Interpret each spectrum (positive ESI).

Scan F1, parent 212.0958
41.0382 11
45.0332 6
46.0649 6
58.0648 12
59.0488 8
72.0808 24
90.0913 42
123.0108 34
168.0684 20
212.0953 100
Ion formula C7H18NO4S+; adduct and structure open. Class: Organic sulfonic acids and derivatives. It comes off at 7.6 min.
Possible structures for C7H17NO4S [M+H]+ (probability): 0.30 C[N+](C)(CCO)CCCS(=O)(=O)[O-] | 0.70 not listed
Peaks: 41.0382 C3H5+ | 45.0332 C2H5O+ | 46.0649 C2H8N+ | 58.0648 C3H8N+ | 59.0488 C3H7O+ | 72.0808 C4H10N+ | 90.0913 C4H12NO+ | 123.0108 C3H7O3S+ (C4H11NO lost) | 168.0684 C5H14NO3S+ (C2H4O lost) | 212.0953 C7H18NO4S+ (precursor)

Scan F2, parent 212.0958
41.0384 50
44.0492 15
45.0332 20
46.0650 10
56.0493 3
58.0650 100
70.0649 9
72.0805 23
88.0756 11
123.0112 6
[M]+ of C7H18NO4S, probably C[N+](C)(CCO)CCCS(=O)(=O)[O-]. It comes off at 8.1 min.
Possible structures for C7H17NO4S [M]+ (probability): 0.81 C[N+](C)(CCO)CCCS(=O)(=O)[O-] | 0.19 not listed
Peaks: 41.0384 C3H5+ | 44.0492 C2H6N+ | 45.0332 C2H5O+ | 46.0650 C2H8N+ | 58.0650 C3H8N+ dimethyliminium | 70.0649 C4H8N+ | 72.0805 C4H10N+ | 88.0756 C4H10NO+ | 123.0112 C3H7O3S+ (C4H11NO lost)

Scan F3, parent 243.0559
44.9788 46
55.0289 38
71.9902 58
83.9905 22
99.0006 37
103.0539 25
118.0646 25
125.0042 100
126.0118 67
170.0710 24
Tentatively CON=C(C(=O)NCC=O)c1csc(N)n1 (C8H10N4O3S, [M+H]+). Class: Azoles. It comes off at 7.3 min.
Possible structures for C8H10N4O3S [M+H]+ (probability): 0.64 CON=C(C(=O)NCC=O)c1csc(N)n1 | 0.36 not listed
Peaks: 44.9788 CHS+ | 55.0289 C2H3N2+ | 71.9902 C2H2NS+ | 83.9905 C3H2NS+ | 99.0006 C3H3N2S+ | 125.0042 C4H3N3S+• | 126.0118 C4H4N3S+

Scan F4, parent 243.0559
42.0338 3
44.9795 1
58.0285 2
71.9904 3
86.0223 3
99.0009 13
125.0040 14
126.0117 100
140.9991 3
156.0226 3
[M+H]+ of C8H10N4O3S, probably CON=C(C(=O)NCC=O)c1csc(N)n1. It comes off at 7.8 min.
Possible structures for C8H10N4O3S [M+H]+ (probability): 0.72 CON=C(C(=O)NCC=O)c1csc(N)n1 | 0.28 not listed
Peaks: 99.0009 C3H3N2S+ | 125.0040 C4H3N3S+• | 126.0117 C4H4N3S+

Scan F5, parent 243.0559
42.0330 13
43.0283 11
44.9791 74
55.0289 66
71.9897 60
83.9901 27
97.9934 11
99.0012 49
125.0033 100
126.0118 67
Tentatively CON=C(C(=O)NCC=O)c1csc(N)n1 (C8H10N4O3S, [M+H]+). It comes off at 8.3 min.
Possible structures for C8H10N4O3S [M+H]+ (probability): 0.67 CON=C(C(=O)NCC=O)c1csc(N)n1 | 0.33 not listed
Peaks: 42.0330 C2H4N+ | 44.9791 CHS+ | 55.0289 C2H3N2+ | 71.9897 C2H2NS+ | 83.9901 C3H2NS+ | 97.9934 C3H2N2S+• | 99.0012 C3H3N2S+ | 125.0033 C4H3N3S+• | 126.0118 C4H4N3S+

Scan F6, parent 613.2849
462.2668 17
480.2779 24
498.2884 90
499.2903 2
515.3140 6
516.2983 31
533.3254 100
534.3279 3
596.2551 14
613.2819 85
Tentatively 3-Sulfocholyltaurine, CC(CCC(=O)NCCS(=O)(=O)O)C1CCC2C3C(O)CC4CC(OS(=O)(=O)O)CCC4(C)C3CC(O)C12C or a related isomer (C26H45NO10S2, [M+NH4]+). It comes off at 7.4 min.
Possible structures for C26H45NO10S2 [M+NH4]+ (probability): 0.19 3-Sulfocholyltaurine, CC(CCC(=O)NCCS(=O)(=O)O)C1CCC2C3C(O)CC4CC(OS(=O)(=O)O)CCC4(C)C3CC(O)C12C | 0.10 CC(CCC(=O)NCCS(=O)(=O)O)C1CCC2C3C(OS(=O)(=O)O)CC4CC(O)CCC4(C)C3CC(O)C12C | 0.04 CC(CCC(=O)NCCS(=O)(=O)O)C1CCC2C3C(OS(=O)(=O)O)C(O)C4CC(O)CCC4(C)C3CCC12C | 0.67 not listed
Peaks: 480.2779 C22H42NO10+ | 515.3140 C26H47N2O6S+ (H2O4S lost) | 516.2983 C26H46NO7S+ (H3NO3S lost) | 533.3254 C26H49N2O7S+ (SO3 lost) | 596.2551 C26H46NO10S2+ (NH3 lost) | 613.2819 C26H49N2O10S2+ (precursor)

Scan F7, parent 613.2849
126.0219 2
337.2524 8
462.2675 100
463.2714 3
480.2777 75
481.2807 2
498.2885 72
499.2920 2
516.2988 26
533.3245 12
Tentatively 3-Sulfocholyltaurine, CC(CCC(=O)NCCS(=O)(=O)O)C1CCC2C3C(O)CC4CC(OS(=O)(=O)O)CCC4(C)C3CC(O)C12C or a related isomer (C26H45NO10S2, [M+NH4]+). It comes off at 7.4 min.
Possible structures for C26H45NO10S2 [M+NH4]+ (probability): 0.20 3-Sulfocholyltaurine, CC(CCC(=O)NCCS(=O)(=O)O)C1CCC2C3C(O)CC4CC(OS(=O)(=O)O)CCC4(C)C3CC(O)C12C | 0.10 CC(CCC(=O)NCCS(=O)(=O)O)C1CCC2C3C(OS(=O)(=O)O)CC4CC(O)CCC4(C)C3CC(O)C12C | 0.04 CC(CCC(=O)NCCS(=O)(=O)O)C1CCC2C3C(OS(=O)(=O)O)C(O)C4CC(O)CCC4(C)C3CCC12C | 0.66 not listed
Peaks: 337.2524 C24H33O+ | 462.2675 C22H40NO9+ | 480.2777 C22H42NO10+ | 516.2988 C26H46NO7S+ (H3NO3S lost) | 533.3245 C26H49N2O7S+ (SO3 lost)

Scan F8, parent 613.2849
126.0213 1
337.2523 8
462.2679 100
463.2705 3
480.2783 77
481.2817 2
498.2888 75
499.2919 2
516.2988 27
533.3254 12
Tentatively 3-Sulfocholyltaurine, CC(CCC(=O)NCCS(=O)(=O)O)C1CCC2C3C(O)CC4CC(OS(=O)(=O)O)CCC4(C)C3CC(O)C12C or a related isomer (C26H45NO10S2, [M+NH4]+). Class: Steroids and steroid derivatives. It comes off at 7.3 min.
Possible structures for C26H45NO10S2 [M+NH4]+ (probability): 0.20 3-Sulfocholyltaurine, CC(CCC(=O)NCCS(=O)(=O)O)C1CCC2C3C(O)CC4CC(OS(=O)(=O)O)CCC4(C)C3CC(O)C12C | 0.10 CC(CCC(=O)NCCS(=O)(=O)O)C1CCC2C3C(OS(=O)(=O)O)CC4CC(O)CCC4(C)C3CC(O)C12C | 0.04 CC(CCC(=O)NCCS(=O)(=O)O)C1CCC2C3C(OS(=O)(=O)O)C(O)C4CC(O)CCC4(C)C3CCC12C | 0.66 not listed
Peaks: 480.2783 C22H42NO10+ | 516.2988 C26H46NO7S+ (H3NO3S lost) | 533.3254 C26H49N2O7S+ (SO3 lost)

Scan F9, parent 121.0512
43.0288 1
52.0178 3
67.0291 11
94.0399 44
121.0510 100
[M+H]+ of C5H4N4, probably Purine, c1ncc2nc[nH]c2n1. It comes off at 6.7 min.
Possible structures for C5H4N4 [M+H]+ (probability): 0.86 Purine, c1ncc2nc[nH]c2n1 | 0.14 not listed
Peaks: 52.0178 C3H2N+ (C2H3N3 lost) | 67.0291 C3H3N2+ (C2H2N2 lost) | 94.0399 C4H4N3+ (HCN lost) | 121.0510 C5H5N4+ (precursor)

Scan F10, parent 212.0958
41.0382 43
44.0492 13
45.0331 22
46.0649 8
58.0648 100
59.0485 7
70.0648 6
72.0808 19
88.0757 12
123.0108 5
[M]+ of C7H18NO4S, probably C[N+](C)(CCO)CCCS(=O)(=O)[O-]. It comes off at 8.6 min.
Possible structures for C7H17NO4S [M]+ (probability): 0.81 C[N+](C)(CCO)CCCS(=O)(=O)[O-] | 0.19 not listed
Peaks: 41.0382 C3H5+ | 44.0492 C2H6N+ | 45.0331 C2H5O+ | 46.0649 C2H8N+ | 58.0648 C3H8N+ dimethyliminium | 59.0485 C3H7O+ | 70.0648 C4H8N+ | 72.0808 C4H10N+ | 88.0757 C4H10NO+ | 123.0108 C3H7O3S+ (C4H11NO lost)

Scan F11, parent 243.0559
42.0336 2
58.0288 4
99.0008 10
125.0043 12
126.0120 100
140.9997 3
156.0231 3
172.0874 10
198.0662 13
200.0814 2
[M+H]+ of C8H10N4O3S, probably CON=C(C(=O)NCC=O)c1csc(N)n1. It comes off at 7.3 min.
Possible structures for C8H10N4O3S [M+H]+ (probability): 0.71 CON=C(C(=O)NCC=O)c1csc(N)n1 | 0.29 not listed
Peaks: 99.0008 C3H3N2S+ | 125.0043 C4H3N3S+• | 126.0120 C4H4N3S+

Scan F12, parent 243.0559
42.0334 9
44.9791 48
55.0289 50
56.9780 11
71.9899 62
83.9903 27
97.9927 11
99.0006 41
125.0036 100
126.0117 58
Tentatively CON=C(C(=O)NCC=O)c1csc(N)n1 (C8H10N4O3S, [M+H]+). It comes off at 8.3 min.
Possible structures for C8H10N4O3S [M+H]+ (probability): 0.68 CON=C(C(=O)NCC=O)c1csc(N)n1 | 0.32 not listed
Peaks: 42.0334 C2H4N+ | 44.9791 CHS+ | 55.0289 C2H3N2+ | 71.9899 C2H2NS+ | 83.9903 C3H2NS+ | 97.9927 C3H2N2S+• | 99.0006 C3H3N2S+ | 125.0036 C4H3N3S+• | 126.0117 C4H4N3S+

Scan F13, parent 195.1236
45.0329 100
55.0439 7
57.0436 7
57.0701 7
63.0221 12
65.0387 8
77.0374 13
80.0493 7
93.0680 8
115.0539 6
Ion C8H19O5+, likely [M+H]+ of C8H18O5; structure open. It comes off at 6.9 min.
Peaks: 45.0329 C2H5O+ | 57.0701 C4H9+ | 63.0221 C5H3+ | 65.0387 C5H5+ | 77.0374 C6H5+

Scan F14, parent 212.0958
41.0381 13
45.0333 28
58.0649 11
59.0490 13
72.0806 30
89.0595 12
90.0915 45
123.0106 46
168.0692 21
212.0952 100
Ion formula C7H18NO4S+; adduct and structure open. It comes off at 7.1 min.
Possible structures for C7H17NO4S [M+H]+ (probability): 0.30 C[N+](C)(CCO)CCCS(=O)(=O)[O-] | 0.70 not listed
Peaks: 41.0381 C3H5+ | 45.0333 C2H5O+ | 58.0649 C3H8N+ | 59.0490 C3H7O+ | 72.0806 C4H10N+ | 89.0595 C4H9O2+ | 90.0915 C4H12NO+ | 123.0106 C3H7O3S+ (C4H11NO lost) | 168.0692 C5H14NO3S+ (C2H4O lost) | 212.0952 C7H18NO4S+ (precursor)

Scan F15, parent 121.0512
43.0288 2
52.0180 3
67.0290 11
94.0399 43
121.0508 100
[M+H]+ of C5H4N4, probably Purine, c1ncc2nc[nH]c2n1. It comes off at 8.2 min.
Possible structures for C5H4N4 [M+H]+ (probability): 0.86 Purine, c1ncc2nc[nH]c2n1 | 0.14 not listed
Peaks: 52.0180 C3H2N+ (C2H3N3 lost) | 67.0290 C3H3N2+ (C2H2N2 lost) | 94.0399 C4H4N3+ (HCN lost) | 121.0508 C5H5N4+ (precursor)

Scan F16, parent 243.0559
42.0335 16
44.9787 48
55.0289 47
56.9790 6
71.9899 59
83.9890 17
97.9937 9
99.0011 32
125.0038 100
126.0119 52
Tentatively CON=C(C(=O)NCC=O)c1csc(N)n1 (C8H10N4O3S, [M+H]+). It comes off at 7.8 min.
Possible structures for C8H10N4O3S [M+H]+ (probability): 0.68 CON=C(C(=O)NCC=O)c1csc(N)n1 | 0.32 not listed
Peaks: 42.0335 C2H4N+ | 44.9787 CHS+ | 55.0289 C2H3N2+ | 56.9790 C2HS+ | 71.9899 C2H2NS+ | 99.0011 C3H3N2S+ | 125.0038 C4H3N3S+• | 126.0119 C4H4N3S+

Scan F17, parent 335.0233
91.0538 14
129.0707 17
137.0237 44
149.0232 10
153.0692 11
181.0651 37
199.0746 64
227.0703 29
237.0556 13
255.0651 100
Tentatively [3-(4-hydroxyphenyl)-4-oxochromen-7-yl] hydrogen sulfate, O=c1c(-c2ccc(O)cc2)coc2cc(OS(=O)(=O)O)ccc12 or a related isomer (C15H10O7S, [M+H]+). It comes off at 8.0 min.
Possible structures for C15H10O7S [M+H]+ (probability): 0.15 [3-(4-hydroxyphenyl)-4-oxochromen-7-yl] hydrogen sulfate, O=c1c(-c2ccc(O)cc2)coc2cc(OS(=O)(=O)O)ccc12 | 0.85 not listed
Peaks: 91.0538 C7H7+ | 137.0237 C7H5O3+ | 149.0232 C8H5O3+ | 153.0692 C12H9+ | 181.0651 C13H9O+ | 199.0746 C13H11O2+ | 227.0703 C14H11O3+ | 255.0651 C15H11O4+ (SO3 lost)

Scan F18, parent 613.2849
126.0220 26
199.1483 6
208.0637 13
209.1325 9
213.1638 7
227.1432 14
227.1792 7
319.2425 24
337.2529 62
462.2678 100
Tentatively 3-Sulfocholyltaurine, CC(CCC(=O)NCCS(=O)(=O)O)C1CCC2C3C(O)CC4CC(OS(=O)(=O)O)CCC4(C)C3CC(O)C12C or a related isomer (C26H45NO10S2, [M+NH4]+). It comes off at 7.4 min.
Possible structures for C26H45NO10S2 [M+NH4]+ (probability): 0.30 3-Sulfocholyltaurine, CC(CCC(=O)NCCS(=O)(=O)O)C1CCC2C3C(O)CC4CC(OS(=O)(=O)O)CCC4(C)C3CC(O)C12C | 0.10 CC(CCC(=O)NCCS(=O)(=O)O)C1CCC2C3C(OS(=O)(=O)O)CC4CC(O)CCC4(C)C3CC(O)C12C | 0.60 not listed
Peaks: 126.0220 C2H8NO3S+ | 199.1483 C15H19+ | 208.0637 C7H14NO4S+ | 209.1325 C16H17+ | 213.1638 C16H21+ | 227.1432 C16H19O+ | 227.1792 C17H23+ | 337.2529 C24H33O+ | 462.2678 C22H40NO9+

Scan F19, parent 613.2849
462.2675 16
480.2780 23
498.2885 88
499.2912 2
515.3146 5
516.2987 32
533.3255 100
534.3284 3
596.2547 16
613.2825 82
Tentatively 3-Sulfocholyltaurine, CC(CCC(=O)NCCS(=O)(=O)O)C1CCC2C3C(O)CC4CC(OS(=O)(=O)O)CCC4(C)C3CC(O)C12C or a related isomer (C26H45NO10S2, [M+NH4]+). It comes off at 7.3 min.
Possible structures for C26H45NO10S2 [M+NH4]+ (probability): 0.19 3-Sulfocholyltaurine, CC(CCC(=O)NCCS(=O)(=O)O)C1CCC2C3C(O)CC4CC(OS(=O)(=O)O)CCC4(C)C3CC(O)C12C | 0.10 CC(CCC(=O)NCCS(=O)(=O)O)C1CCC2C3C(OS(=O)(=O)O)CC4CC(O)CCC4(C)C3CC(O)C12C | 0.04 CC(CCC(=O)NCCS(=O)(=O)O)C1CCC2C3C(OS(=O)(=O)O)C(O)C4CC(O)CCC4(C)C3CCC12C | 0.67 not listed
Peaks: 462.2675 C22H40NO9+ | 480.2780 C22H42NO10+ | 515.3146 C26H47N2O6S+ (H2O4S lost) | 516.2987 C26H46NO7S+ (H3NO3S lost) | 533.3255 C26H49N2O7S+ (SO3 lost) | 596.2547 C26H46NO10S2+ (NH3 lost) | 613.2825 C26H49N2O10S2+ (precursor)

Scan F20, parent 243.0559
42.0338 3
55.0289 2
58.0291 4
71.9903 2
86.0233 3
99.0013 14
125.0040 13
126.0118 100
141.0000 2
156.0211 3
[M+H]+ of C8H10N4O3S, probably CON=C(C(=O)NCC=O)c1csc(N)n1. It comes off at 7.8 min.
Possible structures for C8H10N4O3S [M+H]+ (probability): 0.72 CON=C(C(=O)NCC=O)c1csc(N)n1 | 0.28 not listed
Peaks: 58.0291 C2H4NO+ | 99.0013 C3H3N2S+ | 125.0040 C4H3N3S+• | 126.0118 C4H4N3S+

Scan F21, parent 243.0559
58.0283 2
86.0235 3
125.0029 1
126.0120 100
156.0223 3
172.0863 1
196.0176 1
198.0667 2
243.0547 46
[M+H]+ of C8H10N4O3S, probably CON=C(C(=O)NCC=O)c1csc(N)n1. It comes off at 7.3 min.
Possible structures for C8H10N4O3S [M+H]+ (probability): 0.71 CON=C(C(=O)NCC=O)c1csc(N)n1 | 0.29 not listed
Peaks: 126.0120 C4H4N3S+ | 243.0547 C8H11N4O3S+ (precursor)

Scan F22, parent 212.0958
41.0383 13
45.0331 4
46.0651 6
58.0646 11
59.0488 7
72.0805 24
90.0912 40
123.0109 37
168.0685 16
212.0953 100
Ion formula C7H18NO4S+; adduct and structure open. It comes off at 7.6 min.
Possible structures for C7H17NO4S [M+H]+ (probability): 0.30 C[N+](C)(CCO)CCCS(=O)(=O)[O-] | 0.70 not listed
Peaks: 41.0383 C3H5+ | 45.0331 C2H5O+ | 46.0651 C2H8N+ | 58.0646 C3H8N+ | 59.0488 C3H7O+ | 72.0805 C4H10N+ | 90.0912 C4H12NO+ | 123.0109 C3H7O3S+ (C4H11NO lost) | 168.0685 C5H14NO3S+ (C2H4O lost) | 212.0953 C7H18NO4S+ (precursor)

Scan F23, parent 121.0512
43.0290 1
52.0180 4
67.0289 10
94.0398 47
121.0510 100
[M+H]+ of C5H4N4, probably Purine, c1ncc2nc[nH]c2n1. It comes off at 8.7 min.
Possible structures for C5H4N4 [M+H]+ (probability): 0.86 Purine, c1ncc2nc[nH]c2n1 | 0.14 not listed
Peaks: 52.0180 C3H2N+ (C2H3N3 lost) | 67.0289 C3H3N2+ (C2H2N2 lost) | 94.0398 C4H4N3+ (HCN lost) | 121.0510 C5H5N4+ (precursor)

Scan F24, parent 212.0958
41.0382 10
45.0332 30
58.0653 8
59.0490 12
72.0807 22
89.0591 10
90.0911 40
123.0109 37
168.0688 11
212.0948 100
Ion formula C7H18NO4S+; adduct and structure open. It comes off at 7.1 min.
Possible structures for C7H17NO4S [M+H]+ (probability): 0.30 C[N+](C)(CCO)CCCS(=O)(=O)[O-] | 0.70 not listed
Peaks: 41.0382 C3H5+ | 45.0332 C2H5O+ | 58.0653 C3H8N+ | 59.0490 C3H7O+ | 72.0807 C4H10N+ | 89.0591 C4H9O2+ | 90.0911 C4H12NO+ | 123.0109 C3H7O3S+ (C4H11NO lost) | 168.0688 C5H14NO3S+ (C2H4O lost) | 212.0948 C7H18NO4S+ (precursor)

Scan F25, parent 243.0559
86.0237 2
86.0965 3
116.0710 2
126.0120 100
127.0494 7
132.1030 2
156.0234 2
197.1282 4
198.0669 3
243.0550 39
Tentatively CON=C(C(=O)NCC=O)c1csc(N)n1 (C8H10N4O3S, [M+H]+). It comes off at 7.3 min.
Possible structures for C8H10N4O3S [M+H]+ (probability): 0.70 CON=C(C(=O)NCC=O)c1csc(N)n1 | 0.30 not listed
Peaks: 126.0120 C4H4N3S+ | 127.0494 C5H7N2O2+ | 243.0550 C8H11N4O3S+ (precursor)

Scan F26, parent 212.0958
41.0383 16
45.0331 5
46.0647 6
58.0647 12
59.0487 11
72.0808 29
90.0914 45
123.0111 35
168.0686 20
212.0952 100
Ion formula C7H18NO4S+; adduct and structure open. It comes off at 8.6 min.
Possible structures for C7H17NO4S [M+H]+ (probability): 0.30 C[N+](C)(CCO)CCCS(=O)(=O)[O-] | 0.70 not listed
Peaks: 41.0383 C3H5+ | 45.0331 C2H5O+ | 46.0647 C2H8N+ | 58.0647 C3H8N+ | 59.0487 C3H7O+ | 72.0808 C4H10N+ | 90.0914 C4H12NO+ | 123.0111 C3H7O3S+ (C4H11NO lost) | 168.0686 C5H14NO3S+ (C2H4O lost) | 212.0952 C7H18NO4S+ (precursor)

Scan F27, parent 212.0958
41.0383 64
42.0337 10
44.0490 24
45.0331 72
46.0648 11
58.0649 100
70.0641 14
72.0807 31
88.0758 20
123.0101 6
[M]+ of C7H18NO4S, probably C[N+](C)(CCO)CCCS(=O)(=O)[O-]. It comes off at 7.1 min.
Possible structures for C7H17NO4S [M]+ (probability): 0.81 C[N+](C)(CCO)CCCS(=O)(=O)[O-] | 0.19 not listed
Peaks: 41.0383 C3H5+ | 42.0337 C2H4N+ | 44.0490 C2H6N+ | 45.0331 C2H5O+ | 46.0648 C2H8N+ | 58.0649 C3H8N+ dimethyliminium | 70.0641 C4H8N+ | 72.0807 C4H10N+ | 88.0758 C4H10NO+ | 123.0101 C3H7O3S+ (C4H11NO lost)

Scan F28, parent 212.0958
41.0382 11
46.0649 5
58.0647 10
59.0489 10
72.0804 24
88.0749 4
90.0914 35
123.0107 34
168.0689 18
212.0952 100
Ion formula C7H18NO4S+; adduct and structure open. It comes off at 8.1 min.
Possible structures for C7H17NO4S [M+H]+ (probability): 0.30 C[N+](C)(CCO)CCCS(=O)(=O)[O-] | 0.70 not listed
Peaks: 41.0382 C3H5+ | 46.0649 C2H8N+ | 58.0647 C3H8N+ | 59.0489 C3H7O+ | 72.0804 C4H10N+ | 88.0749 C4H10NO+ | 90.0914 C4H12NO+ | 123.0107 C3H7O3S+ (C4H11NO lost) | 168.0689 C5H14NO3S+ (C2H4O lost) | 212.0952 C7H18NO4S+ (precursor)

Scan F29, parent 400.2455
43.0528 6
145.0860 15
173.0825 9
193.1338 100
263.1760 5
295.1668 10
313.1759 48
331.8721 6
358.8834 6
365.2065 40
Ion C19H34N3O6+, likely [M+NH4]+ of C19H30N2O6; structure open. This scan alone may not settle the call. It comes off at 6.8 min.
Peaks: 145.0860 C7H13O3+ | 193.1338 C11H17N2O+ | 295.1668 C18H21N3O+• | 313.1759 C15H25N2O5+ (C4H9NO lost) | 365.2065 C19H29N2O5+ (H2O + NH3 lost)

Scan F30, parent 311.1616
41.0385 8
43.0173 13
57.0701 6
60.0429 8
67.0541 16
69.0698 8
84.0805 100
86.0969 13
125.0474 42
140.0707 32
Ion C15H23N2O5+, likely [M+H]+ of C15H22N2O5; structure open. It comes off at 8.0 min.
Possible structures for C15H22N2O5 [M+H]+ (probability): 0.10 COc1c(C)n(CCCCC(NC(C)=O)C(=O)O)ccc1=O (in silico) | 0.03 COc1cn(CCCCC(NC(C)=O)C(=O)O)c(C)cc1=O (in silico) | 0.87 not listed
Peaks: 41.0385 C3H5+ | 43.0173 C2H3O+ | 57.0701 C4H9+ | 67.0541 C5H7+ | 69.0698 C5H9+ | 84.0805 C5H10N+ | 86.0969 C5H12N+ | 125.0474 C6H7NO2+• | 140.0707 C7H10NO2+

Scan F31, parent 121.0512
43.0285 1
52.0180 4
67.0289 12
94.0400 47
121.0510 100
[M+H]+ of C5H4N4, probably Purine, c1ncc2nc[nH]c2n1. It comes off at 8.2 min.
Possible structures for C5H4N4 [M+H]+ (probability): 0.86 Purine, c1ncc2nc[nH]c2n1 | 0.14 not listed
Peaks: 52.0180 C3H2N+ (C2H3N3 lost) | 67.0289 C3H3N2+ (C2H2N2 lost) | 94.0400 C4H4N3+ (HCN lost) | 121.0510 C5H5N4+ (precursor)

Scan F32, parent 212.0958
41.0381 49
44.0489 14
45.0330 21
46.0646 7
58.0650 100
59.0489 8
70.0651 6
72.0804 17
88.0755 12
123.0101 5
[M]+ of C7H18NO4S, probably C[N+](C)(CCO)CCCS(=O)(=O)[O-]. Class: Organic sulfonic acids and derivatives. It comes off at 8.6 min.
Possible structures for C7H17NO4S [M]+ (probability): 0.81 C[N+](C)(CCO)CCCS(=O)(=O)[O-] | 0.19 not listed
Peaks: 41.0381 C3H5+ | 44.0489 C2H6N+ | 45.0330 C2H5O+ | 46.0646 C2H8N+ | 58.0650 C3H8N+ dimethyliminium | 59.0489 C3H7O+ | 70.0651 C4H8N+ | 72.0804 C4H10N+ | 88.0755 C4H10NO+ | 123.0101 C3H7O3S+ (C4H11NO lost)

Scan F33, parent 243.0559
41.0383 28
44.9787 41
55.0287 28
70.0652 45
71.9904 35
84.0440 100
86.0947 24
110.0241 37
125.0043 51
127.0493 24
Tentatively CON=C(C(=O)NCC=O)c1csc(N)n1 (C8H10N4O3S, [M+H]+). This scan alone may not settle the call. It comes off at 7.3 min.
Possible structures for C8H10N4O3S [M+H]+ (probability): 0.57 CON=C(C(=O)NCC=O)c1csc(N)n1 | 0.43 not listed
Peaks: 41.0383 C3H5+ | 44.9787 CHS+ | 55.0287 C2H3N2+ | 70.0652 C4H8N+ | 71.9904 C2H2NS+ | 84.0440 C4H6NO+ | 110.0241 C5H4NO2+ | 127.0493 C5H7N2O2+

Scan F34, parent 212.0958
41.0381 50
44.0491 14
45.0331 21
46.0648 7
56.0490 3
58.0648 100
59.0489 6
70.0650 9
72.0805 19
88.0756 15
[M]+ of C7H18NO4S, probably C[N+](C)(CCO)CCCS(=O)(=O)[O-]. It comes off at 7.6 min.
Possible structures for C7H17NO4S [M]+ (probability): 0.81 C[N+](C)(CCO)CCCS(=O)(=O)[O-] | 0.19 not listed
Peaks: 41.0381 C3H5+ | 44.0491 C2H6N+ | 45.0331 C2H5O+ | 46.0648 C2H8N+ | 58.0648 C3H8N+ dimethyliminium | 59.0489 C3H7O+ | 70.0650 C4H8N+ | 72.0805 C4H10N+ | 88.0756 C4H10NO+

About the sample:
Organism or sample type: Mus musculus
Mass spectrometer: Agilent 6545 series quadrupole
Strain: C57BL/6
Material: feces
Time: day 8
Mouse group: B
Project: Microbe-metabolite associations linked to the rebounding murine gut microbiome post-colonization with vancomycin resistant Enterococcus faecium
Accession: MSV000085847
